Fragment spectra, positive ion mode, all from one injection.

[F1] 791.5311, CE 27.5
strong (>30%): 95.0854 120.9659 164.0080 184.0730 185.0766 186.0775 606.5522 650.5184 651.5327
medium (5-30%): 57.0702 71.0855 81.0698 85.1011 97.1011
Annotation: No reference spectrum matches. No formula scored well. Small ions: 97.1011 C7H13+, 95.0854 C7H11+, 85.1011 C6H13+, 81.0698 C6H9+, 71.0855 C5H11+, 57.0702 C4H9+. The spectrum may be mixed. RT 1132 s.

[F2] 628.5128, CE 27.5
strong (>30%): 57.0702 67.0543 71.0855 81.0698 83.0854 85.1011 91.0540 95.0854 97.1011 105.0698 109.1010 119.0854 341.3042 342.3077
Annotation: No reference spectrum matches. No formula scored well. Small ions: 119.0854 C9H11+, 109.1010 C8H13+, 105.0698 C8H9+, 97.1011 C7H13+, 95.0854 C7H11+, 91.0540 C7H7+, 85.1011 C6H13+, 83.0854 C6H11+, 81.0698 C6H9+, 71.0855 C5H11+, 67.0543 C5H7+, 57.0702 C4H9+. Possible markers: 91.0540 (benzyl or tropylium). The spectrum may be mixed. RT 1136 s.

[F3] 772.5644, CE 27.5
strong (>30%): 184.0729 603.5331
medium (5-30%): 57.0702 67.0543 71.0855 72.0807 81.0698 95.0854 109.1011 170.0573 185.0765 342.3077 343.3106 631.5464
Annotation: Tentative composition C42H80N2O8P+. What was isolated is the M+1 isotope of that ion. RT 1140 s.

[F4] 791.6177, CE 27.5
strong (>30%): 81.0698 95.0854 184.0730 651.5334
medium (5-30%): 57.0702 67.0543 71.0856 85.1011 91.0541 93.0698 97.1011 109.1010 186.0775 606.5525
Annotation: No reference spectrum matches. No formula scored well. Small ions: 109.1010 C8H13+, 97.1011 C7H13+, 95.0854 C7H11+, 93.0698 C7H9+, 91.0541 C7H7+, 85.1011 C6H13+, 81.0698 C6H9+, 71.0856 C5H11+, 67.0543 C5H7+, 57.0702 C4H9+. Possible markers: 91.0541 (benzyl or tropylium). The spectrum may be mixed. RT 1122 s.

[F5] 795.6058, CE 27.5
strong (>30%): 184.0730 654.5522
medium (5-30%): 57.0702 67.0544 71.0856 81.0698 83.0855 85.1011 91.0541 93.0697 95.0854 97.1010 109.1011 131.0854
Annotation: A weak lead: PC O-38:5, C46H84NO7P, [M+H]+. What was isolated is the M+1 isotope of that ion. The spectrum may be mixed. RT 1140 s.

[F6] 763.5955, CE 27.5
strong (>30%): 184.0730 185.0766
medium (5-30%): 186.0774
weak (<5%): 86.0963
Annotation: Tentative composition C41H84N2O8P+. RT 1130 s.
Peak assignments: 86.0963 = C5H12N+

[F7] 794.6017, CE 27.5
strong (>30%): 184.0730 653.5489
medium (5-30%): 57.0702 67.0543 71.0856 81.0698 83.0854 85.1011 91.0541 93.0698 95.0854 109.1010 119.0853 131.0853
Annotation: A weak lead: PC O-38:5, C46H84NO7P, [M+H]+. This scan alone may not settle the call. The spectrum may be mixed. RT 1140 s.
Peak assignments: 57.0702 = C4H9+; 67.0543 = C5H7+; 71.0856 = C5H11+; 81.0698 = C6H9+; 83.0854 = C6H11+; 85.1011 = C6H13+; 91.0541 = C7H7+; 93.0698 = C7H9+; 95.0854 = C7H11+; 109.1010 = C8H13+; 119.0853 = C9H11+; 131.0853 = C10H11+

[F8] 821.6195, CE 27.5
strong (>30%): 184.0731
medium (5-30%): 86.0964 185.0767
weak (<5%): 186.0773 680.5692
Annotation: Likely the lipid PC O-40:6 (C48H86NO7P, [M+H]+). What was isolated is the M+1 isotope of that ion. RT 1125 s.

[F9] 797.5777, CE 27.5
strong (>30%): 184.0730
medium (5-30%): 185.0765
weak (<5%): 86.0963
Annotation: A weak lead: PC 36:5, C44H78NO8P, [M+NH4]+. This scan alone may not settle the call. The spectrum may be mixed. RT 1138 s.

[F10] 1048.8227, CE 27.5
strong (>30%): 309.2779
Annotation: Ion C58H114NO14+, likely [M+NH4]+ of C58H110O14; structure open. RT 1137 s.
Structure candidates for C58H110O14 [M+NH4]+, most likely first: 0.20 CCCCCCCCC=CCCCCCCCC(=O)OCCOCCOCCOCCOCCOCCOCCOCCOCCOCCOCCOC(=O)CCCCCCCC=CCCCCCCCC (in silico); 0.80 something else
Peak assignments: 309.2779 = C20H37O2+

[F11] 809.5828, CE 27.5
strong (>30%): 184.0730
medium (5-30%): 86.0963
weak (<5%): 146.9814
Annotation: Tentative composition C44H84NNaO8P+. Class: Glycerophospholipids. What was isolated is the M+1 isotope of that ion. RT 1131 s.

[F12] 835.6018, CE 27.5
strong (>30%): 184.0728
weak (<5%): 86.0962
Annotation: [M+H]+ of PC 40:6, C48H84NO8P. What was isolated is the M+1 isotope of that ion. RT 1140 s.

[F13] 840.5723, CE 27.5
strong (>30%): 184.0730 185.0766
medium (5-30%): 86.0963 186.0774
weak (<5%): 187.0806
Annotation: Tentative composition C46H83NO10P+. The spectrum may be mixed. RT 1138 s.
Structure candidates for C46H83NO10P [M+H]+, most likely first: 0.04 CCCCCC=CCC1OC1CCCCCCCC(=O)OC(COC(=O)CCCCCCCCCCc1oc(CCC)c(C)c1C)COP(=O)(O)OCC[N+](C)(C)C; 0.04 CCCCCC=CCC1OC1CCCCCCCC(=O)OC(COC(=O)CCCCCCCCc1oc(CCCCC)c(C)c1C)COP(=O)(O)OCC[N+](C)(C)C; 0.04 CCCCCC=CCC1OC1CCCCCCCC(=O)OCC(COP(=O)(O)OCC[N+](C)(C)C)OC(=O)CCCCCCCCCCc1oc(CCC)c(C)c1C; 0.03 CCCCCC1OC1CC=CCCCCCCCC(=O)OCC(COP(=O)(O)OCC[N+](C)(C)C)OC(=O)CCCCCCCCCCc1oc(CCC)c(C)c1C; 0.85 something else
Peak assignments: 86.0963 = C5H12N+

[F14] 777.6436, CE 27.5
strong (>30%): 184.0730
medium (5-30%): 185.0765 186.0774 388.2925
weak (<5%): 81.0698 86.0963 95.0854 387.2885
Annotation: A weak lead: PC O-35:1, C43H86NO7P, [M+NH4]+. The spectrum may be mixed. RT 1141 s.
Peak assignments: 387.2885 = C25H39O3+

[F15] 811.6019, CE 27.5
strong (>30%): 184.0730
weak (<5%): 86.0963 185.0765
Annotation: [M+H]+ of PC 38:4, C46H84NO8P. What was isolated is the M+1 isotope of that ion. RT 1139 s.

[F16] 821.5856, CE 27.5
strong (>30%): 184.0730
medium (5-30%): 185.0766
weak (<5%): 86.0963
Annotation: Tentative composition C47H83NO8P+. The spectrum may be mixed. RT 1141 s.

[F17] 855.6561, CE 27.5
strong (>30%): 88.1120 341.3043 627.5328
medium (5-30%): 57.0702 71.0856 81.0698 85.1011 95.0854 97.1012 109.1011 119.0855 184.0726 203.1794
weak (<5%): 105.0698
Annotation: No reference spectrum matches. No formula scored well. Small ions: 119.0855 C9H11+, 109.1011 C8H13+, 97.1012 C7H13+, 95.0854 C7H11+, 88.1120 C5H14N+, 85.1011 C6H13+, 81.0698 C6H9+, 71.0856 C5H11+, 57.0702 C4H9+. RT 1132 s.

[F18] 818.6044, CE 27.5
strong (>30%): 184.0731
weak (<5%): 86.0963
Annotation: Ion C48H85NO7P+, likely [M+H]+ of C48H84NO7P; structure open. Class: Glycerophospholipids. RT 1122 s.
Peak assignments: 86.0963 = C5H12N+

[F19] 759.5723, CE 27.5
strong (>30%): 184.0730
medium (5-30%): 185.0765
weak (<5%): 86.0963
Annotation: Likely the lipid PC 34:2 (C42H80NO8P, [M+H]+). What was isolated is the M+1 isotope of that ion. RT 1133 s.

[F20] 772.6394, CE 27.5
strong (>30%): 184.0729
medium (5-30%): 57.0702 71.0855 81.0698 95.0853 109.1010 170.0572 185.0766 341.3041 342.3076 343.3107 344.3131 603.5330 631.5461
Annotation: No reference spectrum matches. No formula scored well. Small ions: 109.1010 C8H13+, 95.0853 C7H11+, 81.0698 C6H9+, 71.0855 C5H11+, 57.0702 C4H9+. The spectrum may be mixed. RT 1137 s.

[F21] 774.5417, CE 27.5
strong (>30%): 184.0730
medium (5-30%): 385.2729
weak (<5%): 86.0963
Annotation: Tentative composition C45H77NO7P+. RT 1126 s.
Peak assignments: 385.2729 = C25H37O3+

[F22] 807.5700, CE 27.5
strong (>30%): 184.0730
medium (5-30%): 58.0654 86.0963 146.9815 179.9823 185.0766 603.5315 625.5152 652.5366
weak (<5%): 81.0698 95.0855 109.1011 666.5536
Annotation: Likely the lipid PC 38:6 (C46H80NO8P, [M+H]+). What was isolated is the M+1 isotope of that ion. RT 1131 s.

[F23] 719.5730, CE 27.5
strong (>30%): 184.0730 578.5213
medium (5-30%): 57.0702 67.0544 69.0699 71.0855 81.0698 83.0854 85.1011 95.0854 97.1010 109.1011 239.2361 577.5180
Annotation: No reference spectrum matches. No formula scored well. Small ions: 109.1011 C8H13+, 97.1010 C7H13+, 95.0854 C7H11+, 85.1011 C6H13+, 83.0854 C6H11+, 81.0698 C6H9+, 71.0855 C5H11+, 69.0699 C5H9+, 67.0544 C5H7+, 57.0702 C4H9+. The spectrum may be mixed. RT 1135 s.

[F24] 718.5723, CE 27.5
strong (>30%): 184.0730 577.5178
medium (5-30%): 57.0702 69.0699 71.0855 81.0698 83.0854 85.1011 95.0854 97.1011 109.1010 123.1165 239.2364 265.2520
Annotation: Tentative composition C40H81NO7P+. The spectrum may be mixed. RT 1136 s.
Peak assignments: 57.0702 = C4H9+; 69.0699 = C5H9+; 71.0855 = C5H11+; 81.0698 = C6H9+; 83.0854 = C6H11+; 85.1011 = C6H13+; 95.0854 = C7H11+; 97.1011 = C7H13+; 109.1010 = C8H13+; 123.1165 = C9H15+; 239.2364 = C16H31O+; 265.2520 = C18H33O+; 577.5178 = C37H69O4+ (loss of C3H12NO3P)

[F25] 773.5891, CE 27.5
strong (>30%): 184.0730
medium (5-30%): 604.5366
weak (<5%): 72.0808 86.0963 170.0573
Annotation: The ion is C43H83NO8P+. Class: Glycerophospholipids. What was isolated is the M+1 isotope of that ion. RT 1140 s.

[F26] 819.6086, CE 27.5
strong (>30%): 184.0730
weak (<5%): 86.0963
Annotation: Likely the lipid PC O-40:7 (C48H84NO7P, [M+H]+). What was isolated is the M+1 isotope of that ion. RT 1135 s.

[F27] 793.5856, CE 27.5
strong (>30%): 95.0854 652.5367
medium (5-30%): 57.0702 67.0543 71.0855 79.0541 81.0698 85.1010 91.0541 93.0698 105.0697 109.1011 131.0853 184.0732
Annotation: Tentative composition C45H82N2O7P+. This ion alone may not settle the call. The spectrum may be mixed. RT 1126 s.
Peak assignments: 57.0702 = C4H9+; 67.0543 = C5H7+; 71.0855 = C5H11+; 79.0541 = C6H7+; 81.0698 = C6H9+; 85.1010 = C6H13+; 91.0541 = C7H7+; 93.0698 = C7H9+; 95.0854 = C7H11+; 105.0697 = C8H9+; 109.1011 = C8H13+; 131.0853 = C10H11+

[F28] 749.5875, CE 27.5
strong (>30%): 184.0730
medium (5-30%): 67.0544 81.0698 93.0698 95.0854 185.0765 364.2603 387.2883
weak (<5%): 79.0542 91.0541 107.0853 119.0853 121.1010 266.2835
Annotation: A weak lead: PC 33:0, C41H82NO8P, [M+H]+. What was isolated is the M+1 isotope of that ion. RT 1135 s.

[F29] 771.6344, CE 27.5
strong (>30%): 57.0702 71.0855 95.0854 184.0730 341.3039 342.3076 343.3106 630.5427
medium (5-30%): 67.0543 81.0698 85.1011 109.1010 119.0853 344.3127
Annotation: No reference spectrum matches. No formula scored well. Small ions: 119.0853 C9H11+, 109.1010 C8H13+, 95.0854 C7H11+, 85.1011 C6H13+, 81.0698 C6H9+, 71.0855 C5H11+, 67.0543 C5H7+, 57.0702 C4H9+. The spectrum may be mixed. RT 1136 s.

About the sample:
MS platform: Thermo Q Exactive Orbitrap
Method: positive mode
Run type: pooled QC
Run details: chromatography: Reversed phase; Imtakt Cadenza CD-C18 (150 x 2.1mm, 3um); treatment: High Fat Diet; material: Heart
Data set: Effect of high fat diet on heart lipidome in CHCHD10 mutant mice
